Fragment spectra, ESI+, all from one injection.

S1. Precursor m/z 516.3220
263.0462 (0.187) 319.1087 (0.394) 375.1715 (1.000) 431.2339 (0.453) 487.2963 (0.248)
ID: Tentative composition C32H42N3O3+. A better scan would help confirm this. tR 5.9 min.
Peak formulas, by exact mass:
- 319.1087 C19H15N2O3+ (loss of C13H27N)
- 375.1715 C23H23N2O3+ (loss of C9H19N)
- 431.2339 C27H31N2O3+ (loss of C5H11N)
- 487.2963 C31H39N2O3+ (loss of CH3N)

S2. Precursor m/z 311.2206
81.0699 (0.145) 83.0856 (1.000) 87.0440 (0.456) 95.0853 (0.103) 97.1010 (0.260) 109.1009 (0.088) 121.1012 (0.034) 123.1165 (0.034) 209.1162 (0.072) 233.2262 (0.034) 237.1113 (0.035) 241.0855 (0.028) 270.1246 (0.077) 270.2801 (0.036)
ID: Ion C18H31O4+, likely [M+H]+ of C18H30O4; structure open. tR 6.4 min.
Peak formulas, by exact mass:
- 81.0699 C6H9+
- 83.0856 C6H11+
- 87.0440 C4H7O2+
- 95.0853 C7H11+
- 97.1010 C7H13+
- 109.1009 C8H13+
- 209.1162 C12H17O3+ (loss of C6H14O)
Candidates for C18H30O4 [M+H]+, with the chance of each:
- 10-(2-methylprop-2-enoyloxy)decyl 2-methylprop-2-enoate, C=C(C)C(=O)OCCCCCCCCCCOC(=O)C(=C)C: 0.26
- C=C(C)C(=O)OCCC(CCCCC)CCOC(=O)C(=C)C: 0.03
- C=C(C)C(=O)OCC(CCC)(CCCC)COC(=O)C(=C)C: 0.03
- none of these: 0.68

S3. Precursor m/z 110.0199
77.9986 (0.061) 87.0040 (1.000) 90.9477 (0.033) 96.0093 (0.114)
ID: Reads as magnesium adduct ion (MgC2H4N3O+). tR 6.6 min.

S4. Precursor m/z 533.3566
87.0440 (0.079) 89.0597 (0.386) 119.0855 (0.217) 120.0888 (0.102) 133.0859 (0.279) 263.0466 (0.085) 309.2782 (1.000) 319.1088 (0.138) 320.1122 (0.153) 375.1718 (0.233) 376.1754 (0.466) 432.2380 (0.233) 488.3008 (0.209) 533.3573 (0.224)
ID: Formula candidates: C30H49N2O6+, score 0.62. Assuming C30H49N2O6+: main product ions: 488.3008 C28H42NO6+, 432.2380 C24H34NO6+, 376.1754 C20H26NO6+, 320.1122 C16H18NO6+, 309.2782 C20H37O2+, 119.0855 C9H11+, 87.0440 C4H7O2+. Mass differences fit C2H7N to 488.3008. tR 6.5 min.

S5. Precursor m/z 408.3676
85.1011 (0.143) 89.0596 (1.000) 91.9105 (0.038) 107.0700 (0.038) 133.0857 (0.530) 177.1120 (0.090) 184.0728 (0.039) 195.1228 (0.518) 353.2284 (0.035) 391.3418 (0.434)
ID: [M+NH4]+ of C22H46O5; a weak lead is 2-[2-[2-(2-tetradecoxyethoxy)ethoxy]ethoxy]ethanol, CCCCCCCCCCCCCCOCCOCCOCCOCCO or something close to it. Class: Organooxygen compounds. tR 6.5 min.
Peak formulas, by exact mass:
- 85.1011 C6H13+
- 195.1228 C8H19O5+
- 391.3418 C22H47O5+ (loss of NH3)
Candidates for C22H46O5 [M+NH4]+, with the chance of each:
- 2-[2-[2-(2-tetradecoxyethoxy)ethoxy]ethoxy]ethanol, CCCCCCCCCCCCCCOCCOCCOCCOCCO: 0.68
- none of these: 0.32

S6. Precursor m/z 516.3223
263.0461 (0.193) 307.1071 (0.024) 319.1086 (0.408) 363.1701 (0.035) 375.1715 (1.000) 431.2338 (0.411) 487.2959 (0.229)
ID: Tentative composition C30H47NO4P+. This ion alone may not settle the call. tR 6.4 min.
Peak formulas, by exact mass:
- 263.0461 C13H12O4P+
- 319.1086 C17H20O4P+ (loss of C13H27N)
- 375.1715 C21H28O4P+ (loss of C9H19N)
- 431.2338 C25H36O4P+ (loss of C5H11N)
- 487.2959 C29H44O4P+ (loss of CH3N)

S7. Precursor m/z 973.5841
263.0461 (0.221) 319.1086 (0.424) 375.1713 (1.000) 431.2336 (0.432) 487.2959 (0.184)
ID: Tentative composition C58H87O8P2+. tR 5.9 min.
Peak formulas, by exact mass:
- 263.0461 C13H12O4P+
- 319.1086 C17H20O4P+
- 375.1713 C21H28O4P+
Candidates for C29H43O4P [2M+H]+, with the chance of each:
- CC(C)(C)c1cc2c(c(C(C)(C)C)c1)OP(=O)(O)Oc1c(cc(C(C)(C)C)cc1C(C)(C)C)C2: 0.30
- none of these: 0.70

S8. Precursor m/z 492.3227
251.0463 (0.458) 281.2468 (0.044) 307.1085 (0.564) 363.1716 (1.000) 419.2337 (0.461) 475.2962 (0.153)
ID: [M+NH4]+ of C28H43O4P; best candidate, uncertain: bis(2,4-ditert-butylphenyl) hydrogen phosphate, CC(C)(C)c1ccc(OP(=O)(O)Oc2ccc(C(C)(C)C)cc2C(C)(C)C)c(C(C)(C)C)c1. tR 6.3 min.
Peak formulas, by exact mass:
- 251.0463 C12H12O4P+
- 307.1085 C16H20O4P+ (loss of C12H27N)
- 363.1716 C20H28O4P+ (loss of C8H19N)
- 419.2337 C24H36O4P+ (loss of C4H11N)
- 475.2962 C28H44O4P+ (loss of NH3)
Candidates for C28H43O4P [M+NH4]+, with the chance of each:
- bis(2,4-ditert-butylphenyl) hydrogen phosphate, CC(C)(C)c1ccc(OP(=O)(O)Oc2ccc(C(C)(C)C)cc2C(C)(C)C)c(C(C)(C)C)c1: 0.64
- bis(2,6-ditert-butylphenyl) hydrogen phosphate, CC(C)(C)c1cccc(C(C)(C)C)c1OP(=O)(O)Oc1c(C(C)(C)C)cccc1C(C)(C)C: 0.04
- bis(3,5-ditert-butylphenyl) hydrogen phosphate, CC(C)(C)c1cc(OP(=O)(O)Oc2cc(C(C)(C)C)cc(C(C)(C)C)c2)cc(C(C)(C)C)c1: 0.03
- none of these: 0.29

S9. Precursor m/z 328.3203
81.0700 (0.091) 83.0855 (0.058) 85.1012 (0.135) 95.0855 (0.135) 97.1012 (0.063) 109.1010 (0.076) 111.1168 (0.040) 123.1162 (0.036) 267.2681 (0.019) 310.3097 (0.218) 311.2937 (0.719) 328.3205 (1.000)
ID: Likely NAE 18:0, CCCCCCCCCCCCCCCCCC(=O)NCCO or a close isomer (C20H41NO2, [M+H]+). Class: Organonitrogen compounds. tR 6.5 min.
Peak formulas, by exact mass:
- 81.0700 C6H9+
- 83.0855 C6H11+
- 85.1012 C6H13+
- 95.0855 C7H11+
- 97.1012 C7H13+
- 109.1010 C8H13+
- 111.1168 C8H15+
- 123.1162 C9H15+
- 310.3097 C20H40NO+ (loss of H2O)
- 311.2937 C20H39O2+ (loss of NH3)
- 328.3205 C20H42NO2+ precursor
Candidates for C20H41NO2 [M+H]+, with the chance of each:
- NAE 18:0, CCCCCCCCCCCCCCCCCC(=O)NCCO: 0.82
- none of these: 0.18

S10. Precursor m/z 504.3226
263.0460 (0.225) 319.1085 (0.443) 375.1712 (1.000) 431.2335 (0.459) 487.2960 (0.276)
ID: [M+NH4]+ of C29H43O4P; best candidate, uncertain: CC(C)(C)c1cc2c(c(C(C)(C)C)c1)OP(=O)(O)Oc1c(cc(C(C)(C)C)cc1C(C)(C)C)C2. tR 6.3 min.
Peak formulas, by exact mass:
- 263.0460 C13H12O4P+
- 319.1085 C17H20O4P+ (loss of C12H27N)
- 375.1712 C21H28O4P+ (loss of C8H19N)
- 431.2335 C25H36O4P+ (loss of C4H11N)
- 487.2960 C29H44O4P+ (loss of NH3)
Candidates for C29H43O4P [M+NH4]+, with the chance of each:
- CC(C)(C)c1cc2c(c(C(C)(C)C)c1)OP(=O)(O)Oc1c(cc(C(C)(C)C)cc1C(C)(C)C)C2: 0.63
- none of these: 0.37

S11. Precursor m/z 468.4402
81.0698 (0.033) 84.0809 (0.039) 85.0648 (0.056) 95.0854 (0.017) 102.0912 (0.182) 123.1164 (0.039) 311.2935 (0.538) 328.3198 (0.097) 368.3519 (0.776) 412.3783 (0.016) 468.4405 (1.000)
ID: Likely CCCCCCCCCCCCCCCCCC(=O)OCCN1C(C)(C)CC(O)CC1(C)C or a close isomer (C29H57NO3, [M+H]+). Class: Fatty Acyls. tR 6.4 min.
Peak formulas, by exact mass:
- 81.0698 C6H9+
- 84.0809 C5H10N+
- 85.0648 C5H9O+
- 102.0912 C5H12NO+
- 123.1164 C9H15+
- 311.2935 C20H39O2+ (loss of C9H19NO)
- 328.3198 C20H42NO2+ (loss of C9H16O)
- 368.3519 C23H46NO2+ (loss of C6H12O)
- 468.4405 C29H58NO3+ precursor
Candidates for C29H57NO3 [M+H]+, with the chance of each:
- CCCCCCCCCCCCCCCCCC(=O)OCCN1C(C)(C)CC(O)CC1(C)C: 0.71
- none of these: 0.29

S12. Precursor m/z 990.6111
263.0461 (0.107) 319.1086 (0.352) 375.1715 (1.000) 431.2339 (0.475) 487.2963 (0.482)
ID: [2M+NH4]+ of C29H43O4P; best candidate, uncertain: CC(C)(C)c1cc2c(c(C(C)(C)C)c1)OP(=O)(O)Oc1c(cc(C(C)(C)C)cc1C(C)(C)C)C2. This ion alone may not settle the call. tR 5.9 min.
Peak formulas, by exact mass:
- 263.0461 C13H12O4P+
- 319.1086 C17H20O4P+
- 375.1715 C21H28O4P+
- 431.2339 C25H36O4P+

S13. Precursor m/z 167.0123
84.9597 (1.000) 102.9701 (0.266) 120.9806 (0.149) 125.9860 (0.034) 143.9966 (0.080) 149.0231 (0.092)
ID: Likely inorganic or metal-containing ion. tR 6.1 min.

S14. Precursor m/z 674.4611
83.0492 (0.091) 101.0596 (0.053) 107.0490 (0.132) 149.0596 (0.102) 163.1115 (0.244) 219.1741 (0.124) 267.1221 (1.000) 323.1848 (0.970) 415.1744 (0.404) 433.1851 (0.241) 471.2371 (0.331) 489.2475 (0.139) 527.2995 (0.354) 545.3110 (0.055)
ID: Likely CC(C)(C)c1cc(CCC(=O)OCC(CO)(CO)COC(=O)CCc2cc(C(C)(C)C)c(O)c(C(C)(C)C)c2)cc(C(C)(C)C)c1O (C39H60O8, [M+NH4]+). Class: Benzene and substituted derivatives. tR 6.5 min.
Peak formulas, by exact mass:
- 83.0492 C5H7O+
- 101.0596 C5H9O2+
- 107.0490 C7H7O+ hydroxybenzyl
- 149.0596 C9H9O2+
- 163.1115 C11H15O+
- 219.1741 C15H23O+
- 267.1221 C14H19O5+
- 323.1848 C18H27O5+
- 433.1851 C23H29O8+
- 489.2475 C27H37O8+ (loss of C12H27N)
- 545.3110 C31H45O8+ (loss of C8H19N)
Candidates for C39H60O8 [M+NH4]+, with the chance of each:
- CC(C)(C)c1cc(CCC(=O)OCC(CO)(CO)COC(=O)CCc2cc(C(C)(C)C)c(O)c(C(C)(C)C)c2)cc(C(C)(C)C)c1O: 0.77
- none of these: 0.23

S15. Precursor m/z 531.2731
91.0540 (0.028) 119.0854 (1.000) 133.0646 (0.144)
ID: Formula candidates: C33H39O6+, score 0.74. If right, neutral C33H38O6, [M+H]+. Assuming C33H39O6+: fragments: 133.0646 C9H9O+, 119.0854 C9H11+. tR 6.6 min.

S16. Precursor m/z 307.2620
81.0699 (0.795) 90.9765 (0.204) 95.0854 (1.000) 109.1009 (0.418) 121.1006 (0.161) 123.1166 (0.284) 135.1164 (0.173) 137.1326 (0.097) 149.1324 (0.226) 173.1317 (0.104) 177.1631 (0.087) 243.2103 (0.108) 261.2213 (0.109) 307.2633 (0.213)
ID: Ion C20H35O2+, likely [M+H]+ of C20H34O2; structure open. tR 6.2 min.
Peak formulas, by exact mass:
- 81.0699 C6H9+
- 95.0854 C7H11+
- 109.1009 C8H13+ (loss of C12H22O2)
- 121.1006 C9H13+ (loss of C11H22O2)
- 123.1166 C9H15+ (loss of C11H20O2)
- 135.1164 C10H15+ (loss of C10H20O2)
- 137.1326 C10H17+ (loss of C10H18O2)
- 149.1324 C11H17+ (loss of C9H18O2)
- 177.1631 C13H21+ (loss of C7H14O2)
- 243.2103 C18H27+ (loss of C2H8O2)
- 261.2213 C18H29O+ (loss of C2H6O)
- 307.2633 C20H35O2+ precursor

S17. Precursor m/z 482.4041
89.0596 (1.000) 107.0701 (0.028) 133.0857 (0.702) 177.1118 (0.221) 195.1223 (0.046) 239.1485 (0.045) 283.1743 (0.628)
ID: Ion C25H56NO7+, likely [M+NH4]+ of C25H52O7; structure open. Class: Organooxygen compounds. tR 6.0 min.
Peak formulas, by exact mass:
- 195.1223 C8H19O5+
- 239.1485 C10H23O6+
- 283.1743 C12H27O7+ (loss of C13H29N)
Candidates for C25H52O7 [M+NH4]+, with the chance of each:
- CCCCCCCCCCCCCOCCOCCOCCOCCOCCOCCO: 0.27
- CCCCCCCCCCCC(C)OCCOCCOCCOCCOCCOCCO (in silico): 0.08
- none of these: 0.65

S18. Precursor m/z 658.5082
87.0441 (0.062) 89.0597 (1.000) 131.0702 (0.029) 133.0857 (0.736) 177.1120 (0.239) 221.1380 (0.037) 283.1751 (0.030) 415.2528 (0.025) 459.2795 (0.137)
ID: Ion C33H72NO11+, likely [M+NH4]+ of C33H68O11; structure open. tR 5.9 min.
Peak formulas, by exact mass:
- 87.0441 C4H7O2+
- 89.0597 C4H9O2+
- 133.0857 C6H13O3+
- 177.1120 C8H17O4+
- 459.2795 C20H43O11+ (loss of C13H29N)
Candidates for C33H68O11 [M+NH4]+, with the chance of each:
- C13-Alcohol-10-ethoxylate, CCCCCCCCCCCCCOCCOCCOCCOCCOCCOCCOCCOCCOCCOCCO: 0.23
- CCCCCCCCCCCC(C)OCCOCCOCCOCCOCCOCCOCCOCCOCCOCCO: 0.20
- CC(C)CCCCCCCCCCOCCOCCOCCOCCOCCOCCOCCOCCOCCOCCO: 0.05
- none of these: 0.52

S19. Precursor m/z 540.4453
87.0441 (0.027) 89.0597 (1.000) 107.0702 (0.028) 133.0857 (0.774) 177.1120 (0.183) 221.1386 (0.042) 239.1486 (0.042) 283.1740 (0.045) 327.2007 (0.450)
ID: [M+NH4]+ of C28H58O8; a weak lead is CCCCCCCCCCCCCCOCCOCCOCCOCCOCCOCCOCCO or something close to it. Class: Organooxygen compounds. tR 6.3 min.
Peak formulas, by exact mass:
- 239.1486 C10H23O6+
- 283.1740 C12H27O7+
- 327.2007 C14H31O8+
Candidates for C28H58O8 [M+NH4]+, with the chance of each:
- CCCCCCCCCCCCCCOCCOCCOCCOCCOCCOCCOCCO: 0.61
- none of these: 0.39

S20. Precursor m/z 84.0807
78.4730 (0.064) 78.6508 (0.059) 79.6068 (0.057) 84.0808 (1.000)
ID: Ion formula C5H10N+; adduct and structure open. A better scan would help confirm this. tR 6.3 min.

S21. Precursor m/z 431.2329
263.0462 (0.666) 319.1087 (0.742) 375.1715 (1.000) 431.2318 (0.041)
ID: Formula candidates: C25H36O4P+, score 0.29. Mass differences fit C4H8 to 375.1715. tR 6.1 min.

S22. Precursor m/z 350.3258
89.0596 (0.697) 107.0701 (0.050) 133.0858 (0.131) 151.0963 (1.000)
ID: [M+NH4]+ of C19H40O4; a weak lead is 2-[2-(2-tridecoxyethoxy)ethoxy]ethanol, CCCCCCCCCCCCCOCCOCCOCCO or something close to it. Class: Organooxygen compounds. tR 6.1 min.
Peak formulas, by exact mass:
- 107.0701 C4H11O3+
- 151.0963 C6H15O4+ (loss of C13H29N)
Candidates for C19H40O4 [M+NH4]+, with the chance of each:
- 2-[2-(2-tridecoxyethoxy)ethoxy]ethanol, CCCCCCCCCCCCCOCCOCCOCCO: 0.50
- 2-[2-(2-tridecan-2-yloxyethoxy)ethoxy]ethanol, CCCCCCCCCCCC(C)OCCOCCOCCO: 0.09
- none of these: 0.41

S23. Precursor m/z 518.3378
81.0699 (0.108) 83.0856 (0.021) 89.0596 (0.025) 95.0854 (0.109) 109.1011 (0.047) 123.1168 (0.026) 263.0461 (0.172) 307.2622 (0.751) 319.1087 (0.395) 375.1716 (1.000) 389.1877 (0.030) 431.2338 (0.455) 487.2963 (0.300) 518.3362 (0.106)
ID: Formula candidates: C30H49NO4P+, score 0.28. Mass differences fit CH5N to 487.2963. Small ions: 95.0854 C7H11+, 81.0699 C6H9+. tR 6.4 min.

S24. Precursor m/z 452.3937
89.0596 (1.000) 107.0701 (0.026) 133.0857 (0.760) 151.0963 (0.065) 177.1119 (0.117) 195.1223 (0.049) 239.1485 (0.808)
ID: Likely CCCCCCCCCCCCCCOCCOCCOCCOCCOCCO or a close isomer (C24H50O6, [M+NH4]+). Class: Organooxygen compounds. tR 6.4 min.
Peak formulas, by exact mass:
- 151.0963 C6H15O4+
- 195.1223 C8H19O5+
- 239.1485 C10H23O6+
Candidates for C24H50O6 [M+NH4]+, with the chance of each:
- CCCCCCCCCCCCCCOCCOCCOCCOCCOCCO: 0.75
- none of these: 0.25

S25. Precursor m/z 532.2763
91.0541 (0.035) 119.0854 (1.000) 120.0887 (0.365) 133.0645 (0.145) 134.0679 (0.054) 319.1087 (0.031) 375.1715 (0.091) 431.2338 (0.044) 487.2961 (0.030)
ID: Formula candidates: C29H39N3NaO5+, score 0.14. Small ions: 119.0854 C9H11+. tR 6.5 min.

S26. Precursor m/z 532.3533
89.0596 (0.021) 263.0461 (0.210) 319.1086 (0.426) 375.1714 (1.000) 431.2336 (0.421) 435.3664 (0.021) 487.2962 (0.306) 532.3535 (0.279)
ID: Formula candidates: C31H51NO4P+, score 0.83. If right, neutral C31H50NO4P, [M+H]+. Assuming C31H51NO4P+: fragment formulas: 487.2962 C29H44O4P+, 431.2336 C25H36O4P+, 375.1714 C21H28O4P+, 319.1086 C17H20O4P+, 263.0461 C13H12O4P+. Mass differences fit C2H7N to 487.2962. tR 6.1 min.

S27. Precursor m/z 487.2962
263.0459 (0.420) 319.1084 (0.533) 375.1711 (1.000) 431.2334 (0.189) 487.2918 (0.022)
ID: [M+H]+ of C29H43O4P; best candidate, uncertain: CC(C)(C)c1cc2c(c(C(C)(C)C)c1)OP(=O)(O)Oc1c(cc(C(C)(C)C)cc1C(C)(C)C)C2. Class: Organic phosphoric acids and derivatives. tR 6.1 min.
Peak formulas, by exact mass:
- 263.0459 C13H12O4P+
- 319.1084 C17H20O4P+ (loss of C12H24)
- 375.1711 C21H28O4P+ (loss of C8H16)
- 431.2334 C25H36O4P+ (loss of C4H8)
- 487.2918 C29H44O4P+ precursor
Candidates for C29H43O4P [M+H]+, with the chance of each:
- CC(C)(C)c1cc2c(c(C(C)(C)C)c1)OP(=O)(O)Oc1c(cc(C(C)(C)C)cc1C(C)(C)C)C2: 0.54
- CC(C)(C)c1ccc2c(C(C)(C)C)c1Cc1c(C(C)(C)C)ccc(c1C(C)(C)C)OP(=O)(O)O2: 0.04
- COP1(=O)Oc2c(cc(C(C)(C)C)cc2C(C)(C)C)-c2cc(C(C)(C)C)cc(C(C)(C)C)c2O1: 0.04
- CC(C)(C)c1cc2c(c(C(C)(C)C)c1)Cc1c(cc(C(C)(C)C)cc1C(C)(C)C)OP(=O)(O)O2: 0.04
- none of these: 0.34

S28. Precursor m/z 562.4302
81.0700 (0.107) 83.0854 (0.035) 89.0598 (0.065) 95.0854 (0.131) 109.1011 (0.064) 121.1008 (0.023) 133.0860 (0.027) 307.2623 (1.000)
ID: [M+NH4]+ of C30H56O8; a weak lead is CCCCCC=CCC=CCCCCCCCC(=O)OCCOCCOCCOCCOCCOCCO or something close to it. Class: Fatty Acyls. tR 6.4 min.
Peak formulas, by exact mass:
- 81.0700 C6H9+
- 95.0854 C7H11+
- 109.1011 C8H13+
- 307.2623 C20H35O2+
Candidates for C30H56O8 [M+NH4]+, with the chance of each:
- CCCCCC=CCC=CCCCCCCCC(=O)OCCOCCOCCOCCOCCOCCO: 0.65
- none of these: 0.35

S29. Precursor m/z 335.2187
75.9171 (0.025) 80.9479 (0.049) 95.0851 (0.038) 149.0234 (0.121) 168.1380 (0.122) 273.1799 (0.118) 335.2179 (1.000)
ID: Tentative composition C18H32NaO4+. A better scan would help confirm this. tR 6.6 min.

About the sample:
Species: Homo sapiens
Mass spectrometer: Q Exactive
Study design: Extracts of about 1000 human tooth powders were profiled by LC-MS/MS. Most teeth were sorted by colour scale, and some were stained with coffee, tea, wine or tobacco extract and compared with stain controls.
Extract: methanol-water (1:1)
Material: tooth powder
Method: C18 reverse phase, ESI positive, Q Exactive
Clinical group: no disease reported
Project: phase2 1000 teeth
MassIVE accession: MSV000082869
